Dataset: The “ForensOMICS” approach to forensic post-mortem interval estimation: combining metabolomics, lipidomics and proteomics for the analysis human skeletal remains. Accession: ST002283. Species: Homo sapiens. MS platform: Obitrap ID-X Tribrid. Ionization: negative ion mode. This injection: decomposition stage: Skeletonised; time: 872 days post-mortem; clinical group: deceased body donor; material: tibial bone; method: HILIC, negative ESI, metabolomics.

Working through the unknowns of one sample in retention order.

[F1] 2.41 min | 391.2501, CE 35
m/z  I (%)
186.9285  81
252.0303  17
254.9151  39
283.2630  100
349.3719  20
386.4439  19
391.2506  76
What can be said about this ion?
Tentative composition C20H39O5S-. This scan alone may not settle the call. The spectrum may be mixed.

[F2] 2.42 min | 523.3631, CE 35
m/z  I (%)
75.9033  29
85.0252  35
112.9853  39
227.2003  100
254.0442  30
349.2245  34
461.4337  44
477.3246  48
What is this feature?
Composition C30H51O7-; not identified further. This scan alone may not settle the call. The spectrum may be mixed.

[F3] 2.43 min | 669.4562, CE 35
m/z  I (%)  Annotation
125.0965  37  C8H13O-
135.1397  4
178.2093  4
187.0966  27  C9H15O4-
231.0773  4
243.1226  7  C12H19O5-
255.2318  31  C16H31O2-
261.1330  7  C12H21O6-
269.1497  4
330.3327  4
431.2279  8
499.3616  14  C28H51O7-
658.9775  4
669.4561  100  C37H65O10- (precursor)
What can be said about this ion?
Tentative composition C37H65O10-.

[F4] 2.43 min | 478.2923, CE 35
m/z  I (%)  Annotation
78.8745  5
84.0177  5
96.9596  13
106.9843  6
121.0475  5
152.9663  6
260.1587  5
281.2473  100  C18H33O2-
312.1025  6
322.6870  5
473.2101  6
478.2930  31  C23H45NO7P- (precursor)
Identity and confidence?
Tentatively the lipid LPE 18:1 (C23H46NO7P, [M-H]-). The spectrum may be mixed.

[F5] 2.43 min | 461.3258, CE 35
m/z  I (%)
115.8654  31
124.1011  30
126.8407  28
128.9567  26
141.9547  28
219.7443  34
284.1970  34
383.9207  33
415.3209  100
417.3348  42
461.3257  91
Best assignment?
Composition C28H45O5-; not identified further.

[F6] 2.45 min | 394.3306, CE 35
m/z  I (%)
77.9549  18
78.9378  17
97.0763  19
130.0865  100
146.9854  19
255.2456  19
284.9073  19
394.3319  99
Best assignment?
Composition C24H44NO3-; not identified further. This scan alone may not settle the call. The spectrum may be mixed.

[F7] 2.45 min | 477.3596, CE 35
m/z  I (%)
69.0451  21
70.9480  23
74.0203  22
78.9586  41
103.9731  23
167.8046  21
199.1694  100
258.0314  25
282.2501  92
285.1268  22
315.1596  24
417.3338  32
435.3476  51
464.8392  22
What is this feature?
Mass differences fit C2H2O to 435.3476.

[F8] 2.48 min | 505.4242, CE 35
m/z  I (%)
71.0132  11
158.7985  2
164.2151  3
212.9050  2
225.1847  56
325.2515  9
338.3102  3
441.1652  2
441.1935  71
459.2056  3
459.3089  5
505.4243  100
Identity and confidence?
Tentative composition C32H57O4-.

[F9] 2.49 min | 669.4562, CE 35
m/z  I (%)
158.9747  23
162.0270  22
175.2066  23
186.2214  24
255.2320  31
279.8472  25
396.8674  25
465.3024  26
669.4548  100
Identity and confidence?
Composition C37H65O10-; not identified further. This scan alone may not settle the call.

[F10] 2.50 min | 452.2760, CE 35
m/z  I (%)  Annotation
107.0853  7  C8H11-
116.0811  7
123.9458  6
136.1055  7
137.1416  7
148.8885  6
196.0371  10  C5H11NO5P-
255.2315  100  C16H31O2-
406.0138  64
417.4462  7
452.2770  33  C21H43NO7P- (precursor)
Which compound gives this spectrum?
Tentative composition C21H43NO7P-. The spectrum may be mixed.

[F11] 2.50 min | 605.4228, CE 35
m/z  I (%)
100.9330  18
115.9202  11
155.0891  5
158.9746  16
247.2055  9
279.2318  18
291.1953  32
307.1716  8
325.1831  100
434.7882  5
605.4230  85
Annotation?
Unassigned.

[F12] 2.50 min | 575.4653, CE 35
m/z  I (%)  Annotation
87.0686  3
158.9749  3
186.9650  3
225.2334  3
281.1725  3
425.2802  3
445.3661  7  C29H49O3-
495.4560  3  C35H59O- (CH4O4 lost)
513.4655  7  C35H61O2- (CH2O3 lost)
531.4773  3
557.4539  16  C36H61O4- (H2O lost)
575.4657  100  C36H63O5- (precursor)
What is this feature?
Tentative composition C36H63O5-.

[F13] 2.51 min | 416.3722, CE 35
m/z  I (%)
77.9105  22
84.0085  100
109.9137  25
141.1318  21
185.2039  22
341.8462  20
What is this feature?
Formula candidates: C24H50NO4- 0.16.

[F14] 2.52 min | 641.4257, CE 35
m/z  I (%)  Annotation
267.2137  24  C17H31S-
277.2158  16  C18H29O2-
279.2317  8  C18H31O2-
293.2108  22  C18H29O3-
295.2263  14  C18H31O3-
309.1879  25  C18H29O2S-
311.2035  60  C18H31O2S-
313.2195  27  C18H33O2S-
327.1985  58  C18H31O3S-
329.2141  34  C18H33O3S-
463.2721  28
505.3196  21
595.3689  21
641.4261  100  C36H65O5S2- (precursor)
Identity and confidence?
Tentative composition C36H65O5S2-.

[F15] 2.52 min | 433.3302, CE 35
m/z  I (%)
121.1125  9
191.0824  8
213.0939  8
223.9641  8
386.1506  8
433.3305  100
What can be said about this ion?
Composition C27H45O4-; not identified further. This scan alone may not settle the call.

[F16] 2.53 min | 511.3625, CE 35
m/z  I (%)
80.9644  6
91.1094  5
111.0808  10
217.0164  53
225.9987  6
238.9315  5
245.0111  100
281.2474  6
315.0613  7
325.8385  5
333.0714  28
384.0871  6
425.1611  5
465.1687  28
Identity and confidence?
Composition C29H51O7-; not identified further. This scan alone may not settle the call. The spectrum may be mixed.

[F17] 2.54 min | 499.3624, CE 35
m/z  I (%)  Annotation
125.0965  82  C8H13O-
157.8794  18
166.1131  22
187.0970  40  C9H15O4-
195.0063  18
252.1549  19
255.2316  100  C16H31O2-
261.1329  37  C12H21O6-
312.8850  21
402.3456  19
453.3364  37
499.3631  99  C28H51O7- (precursor)
What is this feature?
Composition C28H51O7-; not identified further. Class: Glycerolipids. This scan alone may not settle the call.

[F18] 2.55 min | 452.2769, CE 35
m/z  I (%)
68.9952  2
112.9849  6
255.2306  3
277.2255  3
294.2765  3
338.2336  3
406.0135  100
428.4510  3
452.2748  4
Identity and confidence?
Tentative composition C21H43NO7P-. This scan alone may not settle the call. Some main peaks are unassigned, so the spectrum may be mixed. The spectrum may be mixed.

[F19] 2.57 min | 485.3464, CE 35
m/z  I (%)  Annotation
111.0808  75  C7H11O-
112.9850  94
153.0220  55
173.0811  46  C8H13O4-
255.2320  96  C16H31O2-
257.8075  40
341.3041  100  C21H41O3-
439.2852  68
Best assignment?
Composition C27H49O7-; not identified further. Class: Glycerolipids. This scan alone may not settle the call. The spectrum may be mixed.

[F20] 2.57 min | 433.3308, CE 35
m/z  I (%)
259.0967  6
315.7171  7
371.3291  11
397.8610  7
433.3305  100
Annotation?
Composition C27H45O4-; not identified further.

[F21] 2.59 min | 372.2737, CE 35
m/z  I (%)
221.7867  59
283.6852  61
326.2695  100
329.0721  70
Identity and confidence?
Composition C20H38NO5-; not identified further. This scan alone may not settle the call. Some main peaks are unassigned, so the spectrum may be mixed.

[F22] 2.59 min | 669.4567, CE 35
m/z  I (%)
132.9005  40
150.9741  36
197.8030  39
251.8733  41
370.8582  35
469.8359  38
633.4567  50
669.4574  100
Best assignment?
Tentative composition C37H65O10-. This scan alone may not settle the call.

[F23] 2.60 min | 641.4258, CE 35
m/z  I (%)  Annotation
267.2140  53  C17H31S-
277.2158  10  C18H29O2-
279.2318  15  C18H31O2-
293.2108  24  C18H29O3-
295.2264  18  C18H31O3-
309.1882  18  C18H29O2S-
311.2036  77  C18H31O2S-
313.2191  33  C18H33O2S-
327.1985  60  C18H31O3S-
329.2142  55  C18H33O3S-
463.2718  27
505.3182  13
595.3695  17
641.4254  100  C36H65O5S2- (precursor)
What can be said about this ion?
Tentative composition C36H65O5S2-.

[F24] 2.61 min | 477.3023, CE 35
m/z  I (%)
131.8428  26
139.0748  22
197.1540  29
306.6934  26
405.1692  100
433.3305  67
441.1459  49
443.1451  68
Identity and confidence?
Tentative composition C28H45O4S-. Another ion of the same compound would help confirm this. Some main peaks are unassigned, so the spectrum may be mixed. The spectrum may be mixed.

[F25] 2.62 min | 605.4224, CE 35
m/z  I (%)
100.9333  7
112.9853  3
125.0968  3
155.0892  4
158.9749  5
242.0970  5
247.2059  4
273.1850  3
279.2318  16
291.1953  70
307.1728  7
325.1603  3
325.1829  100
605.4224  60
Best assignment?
Unassigned.

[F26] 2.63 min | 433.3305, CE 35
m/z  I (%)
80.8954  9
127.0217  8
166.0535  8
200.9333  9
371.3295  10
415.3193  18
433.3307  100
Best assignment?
Tentative composition C27H45O4-.

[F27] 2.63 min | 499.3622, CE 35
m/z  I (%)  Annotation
80.9588  16
125.0965  57  C8H13O-
125.8547  15
159.8520  16
187.0967  34  C9H15O4-
189.9020  15
255.2319  100  C16H31O2-
258.3237  16
439.1576  17
499.3651  48  C28H51O7- (precursor)
Annotation?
Tentative composition C28H51O7-.

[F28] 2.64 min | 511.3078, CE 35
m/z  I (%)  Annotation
79.9567  2
80.9648  1  HO3S-
113.9748  1
171.1041  1
184.0431  1
189.1960  1
217.0164  12  C8H9O5S-
245.0111  23  C9H9O6S-
276.8033  1
315.0619  2
333.0717  8
444.1920  1
465.1673  6
511.3078  100  C28H47O6S- (precursor)
Which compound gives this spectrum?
Tentative composition C28H47O6S-. Another ion of the same compound would help confirm this.

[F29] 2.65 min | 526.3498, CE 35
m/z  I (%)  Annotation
91.0865  7
173.9746  6
262.2191  6
304.3728  8
466.3284  100  C23H49NO6P- (C2H4O2 lost)
Annotation?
Composition C25H53NO8P-; not identified further. Class: Glycerophospholipids. This scan alone may not settle the call.
